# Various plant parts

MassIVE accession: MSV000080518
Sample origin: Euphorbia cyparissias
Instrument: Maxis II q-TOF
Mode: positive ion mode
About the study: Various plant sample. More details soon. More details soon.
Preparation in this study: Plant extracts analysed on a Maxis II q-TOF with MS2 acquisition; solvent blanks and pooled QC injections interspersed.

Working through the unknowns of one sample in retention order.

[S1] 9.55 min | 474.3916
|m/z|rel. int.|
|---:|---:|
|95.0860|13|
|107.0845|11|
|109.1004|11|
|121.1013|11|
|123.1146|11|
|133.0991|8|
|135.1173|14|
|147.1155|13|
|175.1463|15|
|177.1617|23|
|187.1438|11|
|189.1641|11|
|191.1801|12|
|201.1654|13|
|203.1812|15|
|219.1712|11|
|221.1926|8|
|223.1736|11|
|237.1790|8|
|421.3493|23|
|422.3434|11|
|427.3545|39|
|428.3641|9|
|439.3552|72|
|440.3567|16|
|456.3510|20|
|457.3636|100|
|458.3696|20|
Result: Ion C30H52NO3+, likely [M+NH4]+ of C30H48O3; structure open.

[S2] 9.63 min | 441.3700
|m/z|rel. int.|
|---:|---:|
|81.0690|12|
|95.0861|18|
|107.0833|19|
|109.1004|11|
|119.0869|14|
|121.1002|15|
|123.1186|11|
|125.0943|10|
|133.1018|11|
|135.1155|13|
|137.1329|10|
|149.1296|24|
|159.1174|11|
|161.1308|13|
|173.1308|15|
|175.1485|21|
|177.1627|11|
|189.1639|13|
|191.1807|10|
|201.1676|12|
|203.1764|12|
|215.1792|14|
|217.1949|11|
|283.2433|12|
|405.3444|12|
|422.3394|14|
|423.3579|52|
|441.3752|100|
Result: The ion is C30H49O2+.

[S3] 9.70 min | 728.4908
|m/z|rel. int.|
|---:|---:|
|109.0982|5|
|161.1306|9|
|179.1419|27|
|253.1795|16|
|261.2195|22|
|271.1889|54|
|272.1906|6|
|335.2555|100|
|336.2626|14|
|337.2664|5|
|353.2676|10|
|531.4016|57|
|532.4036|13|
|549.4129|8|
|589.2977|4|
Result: Best ion formula, uncertain: C39H70NO11+. A better scan would help confirm this. Estimated probability 0.62.
Peak assignments: 179.1419 C12H19O+ | 253.1795 C15H25O3+ | 261.2195 C18H29O+ | 271.1889 C15H27O4+ | 335.2555 C21H35O3+ | 353.2676 C21H37O4+ | 531.4016 C33H55O5+ | 549.4129 C33H57O6+

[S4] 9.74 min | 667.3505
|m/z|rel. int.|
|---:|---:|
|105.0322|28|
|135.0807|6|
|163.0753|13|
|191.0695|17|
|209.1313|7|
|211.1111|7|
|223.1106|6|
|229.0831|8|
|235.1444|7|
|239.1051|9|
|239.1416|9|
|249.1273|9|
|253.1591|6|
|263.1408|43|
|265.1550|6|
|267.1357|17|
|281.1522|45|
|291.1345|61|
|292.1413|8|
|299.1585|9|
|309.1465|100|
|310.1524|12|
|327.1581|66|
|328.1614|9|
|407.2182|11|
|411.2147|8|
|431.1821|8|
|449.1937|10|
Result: Best ion formula, uncertain: C38H51O10+. Another ion of the same compound would help confirm this. Estimated probability 0.63.
Peak assignments: 135.0807 C9H11O+ | 163.0753 C10H11O2+ | 191.0695 C11H11O3+ | 209.1313 C16H17+ | 211.1111 C15H15O+ | 223.1106 C16H15O+ | 239.1051 C16H15O2+ | 239.1416 C17H19O+ | 249.1273 C18H17O+ | 253.1591 C18H21O+ | 281.1522 C19H21O2+ | 309.1465 C20H21O3+ | 327.1581 C20H23O4+ | 411.2147 C25H31O5+ | 431.1821 C27H27O5+ | 449.1937 C27H29O6+

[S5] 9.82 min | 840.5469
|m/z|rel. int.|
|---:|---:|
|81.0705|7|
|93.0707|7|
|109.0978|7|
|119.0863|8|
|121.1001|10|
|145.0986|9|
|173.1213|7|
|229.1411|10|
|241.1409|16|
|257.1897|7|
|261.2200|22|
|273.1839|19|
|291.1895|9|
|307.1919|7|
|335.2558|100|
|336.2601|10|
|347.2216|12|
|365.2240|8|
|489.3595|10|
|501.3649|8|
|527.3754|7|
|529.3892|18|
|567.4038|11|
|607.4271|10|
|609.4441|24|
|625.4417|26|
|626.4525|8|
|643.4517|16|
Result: Small ions: 119.0863 C9H11+, 93.0707 C7H9+, 81.0705 C6H9+.

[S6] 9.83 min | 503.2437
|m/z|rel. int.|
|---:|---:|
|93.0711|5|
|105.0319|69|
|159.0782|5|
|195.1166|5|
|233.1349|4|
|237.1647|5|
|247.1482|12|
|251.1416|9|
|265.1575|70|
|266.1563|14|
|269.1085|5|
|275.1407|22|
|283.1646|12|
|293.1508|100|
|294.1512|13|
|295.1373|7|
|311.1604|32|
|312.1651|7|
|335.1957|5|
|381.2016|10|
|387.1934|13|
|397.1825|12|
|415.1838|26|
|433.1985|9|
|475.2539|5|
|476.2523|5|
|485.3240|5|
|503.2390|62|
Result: Best ion formula, uncertain: C31H35O6+. A better scan would help confirm this.

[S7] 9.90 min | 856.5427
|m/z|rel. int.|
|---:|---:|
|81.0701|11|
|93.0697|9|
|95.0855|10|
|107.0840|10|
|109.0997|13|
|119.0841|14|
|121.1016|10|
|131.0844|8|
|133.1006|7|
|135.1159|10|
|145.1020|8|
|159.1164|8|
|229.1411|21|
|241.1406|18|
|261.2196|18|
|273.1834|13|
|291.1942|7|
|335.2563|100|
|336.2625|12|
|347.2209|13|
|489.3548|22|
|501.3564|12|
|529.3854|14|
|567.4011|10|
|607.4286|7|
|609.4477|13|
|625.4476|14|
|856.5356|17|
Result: Small ions: 159.1164 C12H15+, 145.1020 C11H13+, 121.1016 C9H13+, 95.0855 C7H11+, 93.0697 C7H9+, 81.0701 C6H9+.

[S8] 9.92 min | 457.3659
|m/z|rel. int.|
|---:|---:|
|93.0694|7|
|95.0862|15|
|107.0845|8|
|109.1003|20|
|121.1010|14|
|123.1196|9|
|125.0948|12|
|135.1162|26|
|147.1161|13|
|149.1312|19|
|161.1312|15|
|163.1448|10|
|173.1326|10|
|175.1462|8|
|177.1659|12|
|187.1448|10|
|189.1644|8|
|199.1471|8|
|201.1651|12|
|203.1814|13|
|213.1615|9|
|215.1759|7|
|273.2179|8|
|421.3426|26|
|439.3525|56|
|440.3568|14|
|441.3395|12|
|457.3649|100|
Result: Ion C30H49O3+, likely [M+H]+ of C30H48O3; structure open.

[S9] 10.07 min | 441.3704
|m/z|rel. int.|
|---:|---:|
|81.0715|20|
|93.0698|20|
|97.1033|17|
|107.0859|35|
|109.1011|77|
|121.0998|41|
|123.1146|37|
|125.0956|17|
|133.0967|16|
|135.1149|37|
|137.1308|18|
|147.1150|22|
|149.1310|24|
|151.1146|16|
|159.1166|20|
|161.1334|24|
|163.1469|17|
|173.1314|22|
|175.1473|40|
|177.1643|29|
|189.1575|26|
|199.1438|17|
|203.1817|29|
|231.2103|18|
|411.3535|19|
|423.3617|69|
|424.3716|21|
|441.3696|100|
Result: The ion is C30H49O2+.

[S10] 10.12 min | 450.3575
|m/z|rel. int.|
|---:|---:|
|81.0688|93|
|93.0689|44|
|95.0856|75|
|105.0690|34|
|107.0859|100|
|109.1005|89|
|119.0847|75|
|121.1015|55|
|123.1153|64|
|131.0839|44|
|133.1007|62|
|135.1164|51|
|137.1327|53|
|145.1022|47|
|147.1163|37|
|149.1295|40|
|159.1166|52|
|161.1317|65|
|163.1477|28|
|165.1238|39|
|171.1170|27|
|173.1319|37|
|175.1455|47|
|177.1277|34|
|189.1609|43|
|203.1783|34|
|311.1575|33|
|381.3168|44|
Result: Ion C27H48NO4+, likely [M+NH4]+ of C27H44O4; structure open. Estimated probability 0.85.
Peak assignments: 81.0688 C6H9+ | 93.0689 C7H9+ | 95.0856 C7H11+ | 105.0690 C8H9+ | 107.0859 C8H11+ | 109.1005 C8H13+ | 119.0847 C9H11+ | 121.1015 C9H13+ | 133.1007 C10H13+ | 135.1164 C10H15+ | 137.1327 C10H17+ | 145.1022 C11H13+ | 147.1163 C11H15+ | 159.1166 C12H15+ | 161.1317 C12H17+ | 163.1477 C12H19+ | 171.1170 C13H15+ | 173.1319 C13H17+ | 177.1277 C12H17O+ | 203.1783 C15H23+
Candidates for C27H44O4 [M+NH4]+, with the chance of each: Calcitetrol, C=C1C(=CC=C2CCCC3(C)C2CCC3C(C)CCC(O)C(C)(C)O)CC(O)CC1O: 0.12 | something else: 0.88

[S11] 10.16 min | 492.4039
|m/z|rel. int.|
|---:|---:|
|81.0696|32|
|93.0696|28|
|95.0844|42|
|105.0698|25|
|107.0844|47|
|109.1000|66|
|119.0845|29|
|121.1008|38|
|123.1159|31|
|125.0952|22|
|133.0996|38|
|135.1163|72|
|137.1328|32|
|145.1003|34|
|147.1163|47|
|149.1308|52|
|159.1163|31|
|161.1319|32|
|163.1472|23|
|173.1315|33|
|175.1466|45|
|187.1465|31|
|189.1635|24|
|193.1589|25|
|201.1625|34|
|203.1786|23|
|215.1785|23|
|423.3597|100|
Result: Ion C30H54NO4+, likely [M+NH4]+ of C30H50O4; structure open. Estimated probability 0.90.
Peak assignments: 81.0696 C6H9+ | 93.0696 C7H9+ | 95.0844 C7H11+ | 105.0698 C8H9+ | 107.0844 C8H11+ | 109.1000 C8H13+ | 119.0845 C9H11+ | 121.1008 C9H13+ | 123.1159 C9H15+ | 125.0952 C8H13O+ | 135.1163 C10H15+ | 137.1328 C10H17+ | 145.1003 C11H13+ | 147.1163 C11H15+ | 159.1163 C12H15+ | 161.1319 C12H17+ | 163.1472 C12H19+ | 173.1315 C13H17+ | 189.1635 C14H21+ | 193.1589 C13H21O+ | 201.1625 C15H21+ | 203.1786 C15H23+ | 215.1785 C16H23+

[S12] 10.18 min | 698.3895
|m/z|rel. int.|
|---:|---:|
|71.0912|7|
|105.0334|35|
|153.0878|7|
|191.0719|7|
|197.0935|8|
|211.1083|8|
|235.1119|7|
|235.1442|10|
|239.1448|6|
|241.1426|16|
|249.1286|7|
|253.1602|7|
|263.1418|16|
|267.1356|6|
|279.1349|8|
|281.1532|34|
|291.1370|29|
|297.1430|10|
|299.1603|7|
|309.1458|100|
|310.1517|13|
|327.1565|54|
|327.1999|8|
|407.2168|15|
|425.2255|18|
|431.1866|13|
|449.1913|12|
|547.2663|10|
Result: Ion C39H56NO10+, likely [M+NH4]+ of C39H52O10; structure open. Class: Prenol lipids. Estimated probability 0.98.
Peak assignments: 105.0334 C7H5O+ | 235.1119 C17H15O+ | 239.1448 C17H19O+ | 241.1426 C13H21O4+ | 249.1286 C18H17O+ | 253.1602 C18H21O+ | 263.1418 C19H19O+ | 281.1532 C19H21O2+ | 291.1370 C20H19O2+ | 327.1565 C20H23O4+ | 327.1999 C14H31O8+

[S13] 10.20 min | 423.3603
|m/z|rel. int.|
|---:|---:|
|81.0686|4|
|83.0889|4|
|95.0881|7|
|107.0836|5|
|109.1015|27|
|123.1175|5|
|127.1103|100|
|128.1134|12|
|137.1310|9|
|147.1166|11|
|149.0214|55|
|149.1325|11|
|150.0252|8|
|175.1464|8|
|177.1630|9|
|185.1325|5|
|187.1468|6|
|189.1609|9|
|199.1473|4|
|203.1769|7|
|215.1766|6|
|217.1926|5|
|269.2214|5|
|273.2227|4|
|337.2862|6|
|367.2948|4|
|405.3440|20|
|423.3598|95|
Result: Best ion formula, uncertain: C30H47O+. Another ion of the same compound would help confirm this.

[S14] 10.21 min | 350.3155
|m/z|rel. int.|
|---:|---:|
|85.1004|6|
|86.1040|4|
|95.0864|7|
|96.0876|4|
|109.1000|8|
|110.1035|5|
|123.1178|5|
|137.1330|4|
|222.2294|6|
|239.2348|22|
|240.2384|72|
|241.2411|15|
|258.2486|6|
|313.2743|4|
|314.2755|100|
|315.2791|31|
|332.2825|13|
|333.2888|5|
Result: Small ions: 95.0864 C7H11+, 85.1004 C6H13+.

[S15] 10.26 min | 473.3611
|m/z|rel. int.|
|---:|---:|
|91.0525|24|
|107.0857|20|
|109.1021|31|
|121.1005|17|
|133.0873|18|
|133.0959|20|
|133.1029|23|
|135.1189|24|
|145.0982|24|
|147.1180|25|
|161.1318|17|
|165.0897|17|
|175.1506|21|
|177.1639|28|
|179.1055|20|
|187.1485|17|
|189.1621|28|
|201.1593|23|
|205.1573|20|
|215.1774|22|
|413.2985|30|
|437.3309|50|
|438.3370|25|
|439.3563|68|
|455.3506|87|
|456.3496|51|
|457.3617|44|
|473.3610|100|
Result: The ion is C30H49O4+.

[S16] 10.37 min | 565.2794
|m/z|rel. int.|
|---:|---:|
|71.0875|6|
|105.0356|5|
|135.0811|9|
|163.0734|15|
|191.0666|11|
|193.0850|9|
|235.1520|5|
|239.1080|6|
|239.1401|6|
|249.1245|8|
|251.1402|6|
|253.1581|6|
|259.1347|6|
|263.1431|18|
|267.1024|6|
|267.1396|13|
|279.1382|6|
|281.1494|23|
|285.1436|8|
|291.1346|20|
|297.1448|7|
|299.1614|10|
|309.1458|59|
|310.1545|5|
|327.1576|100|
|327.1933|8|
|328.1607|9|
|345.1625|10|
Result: Best ion formula, uncertain: C33H41O8+. Another ion of the same compound would help confirm this. Estimated probability 0.76.
Peak assignments: 135.0811 C9H11O+ | 193.0850 C11H13O3+ | 239.1080 C16H15O2+ | 253.1581 C18H21O+ | 259.1347 C16H19O3+ | 263.1431 C19H19O+ | 267.1024 C17H15O3+ | 267.1396 C18H19O2+ | 279.1382 C19H19O2+ | 327.1576 C20H23O4+ | 327.1933 C21H27O3+

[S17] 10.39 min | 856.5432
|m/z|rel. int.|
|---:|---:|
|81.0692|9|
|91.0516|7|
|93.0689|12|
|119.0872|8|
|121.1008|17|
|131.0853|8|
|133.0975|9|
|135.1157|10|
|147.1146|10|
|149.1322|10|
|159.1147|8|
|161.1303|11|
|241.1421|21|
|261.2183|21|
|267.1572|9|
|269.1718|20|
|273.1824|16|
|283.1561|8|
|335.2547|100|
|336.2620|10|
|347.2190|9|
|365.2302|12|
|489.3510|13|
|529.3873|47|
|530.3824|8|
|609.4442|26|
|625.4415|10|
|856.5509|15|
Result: Small ions: 149.1322 C11H17+, 131.0853 C10H11+, 121.1008 C9H13+.

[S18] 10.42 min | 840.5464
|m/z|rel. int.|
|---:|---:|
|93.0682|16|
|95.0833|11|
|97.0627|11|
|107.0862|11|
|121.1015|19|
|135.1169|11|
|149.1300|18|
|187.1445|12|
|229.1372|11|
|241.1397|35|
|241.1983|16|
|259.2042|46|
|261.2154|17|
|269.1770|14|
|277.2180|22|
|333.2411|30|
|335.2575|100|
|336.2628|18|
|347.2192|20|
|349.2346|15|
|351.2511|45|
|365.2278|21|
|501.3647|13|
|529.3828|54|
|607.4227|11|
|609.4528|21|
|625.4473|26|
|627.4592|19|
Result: Small ions: 135.1169 C10H15+, 121.1015 C9H13+, 107.0862 C8H11+.

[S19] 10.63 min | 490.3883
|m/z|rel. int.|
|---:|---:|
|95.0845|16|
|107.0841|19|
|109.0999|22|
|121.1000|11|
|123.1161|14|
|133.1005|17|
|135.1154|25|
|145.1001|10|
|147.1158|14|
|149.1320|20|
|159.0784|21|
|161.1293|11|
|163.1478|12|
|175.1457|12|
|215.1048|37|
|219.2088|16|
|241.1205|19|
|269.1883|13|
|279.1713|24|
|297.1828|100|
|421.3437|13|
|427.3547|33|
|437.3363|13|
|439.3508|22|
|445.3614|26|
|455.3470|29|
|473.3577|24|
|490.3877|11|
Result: The ion is C30H52NO4+. A better scan would help confirm this.
